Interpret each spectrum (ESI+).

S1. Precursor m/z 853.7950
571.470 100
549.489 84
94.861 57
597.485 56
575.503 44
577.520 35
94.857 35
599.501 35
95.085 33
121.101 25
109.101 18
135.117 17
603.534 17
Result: Ion formula probably C52H105N2O6+. This ion alone may not settle the call. The spectrum may be mixed. Retention 743 s. CE 35.

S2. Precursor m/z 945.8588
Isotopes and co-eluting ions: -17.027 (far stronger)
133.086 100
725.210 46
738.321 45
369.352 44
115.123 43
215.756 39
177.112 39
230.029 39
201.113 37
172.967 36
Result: Ion formula C59H113N2O6+; adduct and structure open. This ion alone may not settle the call. Retention 748 s. CE 35.

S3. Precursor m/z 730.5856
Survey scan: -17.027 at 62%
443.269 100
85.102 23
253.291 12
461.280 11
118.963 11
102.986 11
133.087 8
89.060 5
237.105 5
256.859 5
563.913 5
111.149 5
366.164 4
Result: Low-mass fragments fit 89.060 C4H9O2+, 85.102 C6H13+. Formula: undetermined. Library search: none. Retention 745 s. CE 35.

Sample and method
Species: Homo sapiens
Mass spectrometer: Obitrap ID-X Tribrid
Clinical group: deceased body donor
Time: 834 days post-mortem
Method: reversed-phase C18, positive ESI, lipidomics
Material: tibial bone
Decomposition stage: Skeletonised
Dataset: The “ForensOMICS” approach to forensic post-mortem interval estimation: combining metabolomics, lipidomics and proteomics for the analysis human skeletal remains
